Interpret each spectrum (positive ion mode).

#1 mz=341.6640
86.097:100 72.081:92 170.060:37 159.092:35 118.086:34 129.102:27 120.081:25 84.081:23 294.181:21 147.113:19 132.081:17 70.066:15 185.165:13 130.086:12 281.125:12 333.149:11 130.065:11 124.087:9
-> Small ions: 132.081 C9H10N+, 130.086 C6H12NO2+, 130.065 C9H8N+, 129.102 C6H13N2O+, 124.087 C6H10N3+, 120.081 C8H10N+, 118.086 C5H12NO2+, 86.097 C5H12N+, 84.081 C5H10N+, 72.081 C4H10N+, 70.066 C4H8N+. RT 8.8 min.

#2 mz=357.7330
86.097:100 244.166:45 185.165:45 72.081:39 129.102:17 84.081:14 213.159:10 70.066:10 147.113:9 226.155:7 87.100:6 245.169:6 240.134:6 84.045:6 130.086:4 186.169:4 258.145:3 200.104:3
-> Small ions: 147.113 C6H15N2O2+, 129.102 C6H13N2O+, 86.097 C5H12N+, 84.081 C5H10N+, 84.045 C4H6NO+, 72.081 C4H10N+, 70.066 C4H8N+. RT 8.8 min.

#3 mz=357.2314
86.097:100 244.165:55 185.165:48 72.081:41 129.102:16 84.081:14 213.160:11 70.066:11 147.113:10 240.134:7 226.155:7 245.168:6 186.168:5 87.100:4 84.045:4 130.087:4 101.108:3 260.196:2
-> Small ions: 147.113 C6H15N2O2+, 129.102 C6H13N2O+, 86.097 C5H12N+, 84.081 C5H10N+, 72.081 C4H10N+, 70.066 C4H8N+. RT 8.8 min.

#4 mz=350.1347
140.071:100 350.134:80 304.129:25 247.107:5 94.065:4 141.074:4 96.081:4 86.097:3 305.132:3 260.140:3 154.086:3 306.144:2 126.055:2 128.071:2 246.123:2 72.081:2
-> Losses from the precursor: CH2O2 to 304.129. Small ions: 140.071 C7H10NO2+. RT 8.8 min.

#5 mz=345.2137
200.139:100[C9H18N3O2+] 86.097:51[C5H12N+] 228.134:33[C10H18N3O3+] 183.113:16[C9H15N2O2+] 72.081:15[C4H10N+] 70.065:12[C4H8N+] 84.081:9[C5H10N+] 129.102:8[C6H13N2O+] 311.160:8 155.118:6[C8H15N2O+] 118.086:5[C5H12NO2+] 241.154:5 87.056:5[C3H7N2O+] 287.010:4 265.155:4[C14H21N2O3+ loss of CH8N2O2] 147.113:4[C6H15N2O2+] 87.100:4 175.118:4
-> [M+H]+ of C15H28N4O5; a weak lead is Asn-Ile-Val, CCC(C)C(NC(=O)C(N)CC(N)=O)C(=O)NC(C(=O)O)C(C)C or something close to it. RT 8.8 min.
Ranked candidates for C15H28N4O5 [M+H]+: Asn-Ile-Val, CCC(C)C(NC(=O)C(N)CC(N)=O)C(=O)NC(C(=O)O)C(C)C, p=0.29 | Asn-Leu-Val, CC(C)CC(NC(=O)C(N)CC(N)=O)C(=O)NC(C(=O)O)C(C)C, p=0.07 | something else, p=0.64

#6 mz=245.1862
86.097:100[C5H12N+] 245.187:7[precursor] 70.059:3 191.844:3
-> Ion C12H25N2O3+, likely [M+H]+ of C12H24N2O3; structure open. RT 8.8 min.
Ranked candidates for C12H24N2O3 [M+H]+: Leucylleucine, CC(C)CC(N)C(=O)NC(CC(C)C)C(=O)O, p=0.30 | 2-(2-aminohexanoylamino)-4-methylpentanoic acid, CCCCC(N)C(=O)NC(CC(C)C)C(=O)O, p=0.05 | 2-[[(2S,3S)-2-amino-3-methylpentanoyl]amino]hexanoic acid, CCCCC(NC(=O)C(N)C(C)CC)C(=O)O, p=0.05 | H-Leu-Ile-OH, CCC(C)C(NC(=O)C(N)CC(C)C)C(=O)O, p=0.04 | something else, p=0.56

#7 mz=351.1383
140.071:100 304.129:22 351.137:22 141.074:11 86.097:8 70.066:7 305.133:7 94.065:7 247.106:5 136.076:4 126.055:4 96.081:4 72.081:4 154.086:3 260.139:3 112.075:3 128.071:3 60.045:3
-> Formula candidates: C17H23N2O4S+, score 0.13. Small ions: 140.071 C7H10NO2+, 94.065 C6H8N+, 86.097 C5H12N+, 70.066 C4H8N+. RT 8.7 min.

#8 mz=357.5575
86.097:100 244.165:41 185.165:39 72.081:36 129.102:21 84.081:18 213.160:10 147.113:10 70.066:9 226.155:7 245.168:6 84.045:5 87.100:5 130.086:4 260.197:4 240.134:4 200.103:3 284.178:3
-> Small ions: 147.113 C6H15N2O2+, 129.102 C6H13N2O+, 86.097 C5H12N+, 84.081 C5H10N+, 84.045 C4H6NO+, 72.081 C4H10N+, 70.066 C4H8N+. RT 8.8 min.

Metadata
Organism or sample type: Pavona decussata
Instrument: ThermoTM Q-ExactiveTM mass spectrometer
Preparation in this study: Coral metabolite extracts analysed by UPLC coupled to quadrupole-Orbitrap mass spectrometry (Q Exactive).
Run details: material: coral
Study: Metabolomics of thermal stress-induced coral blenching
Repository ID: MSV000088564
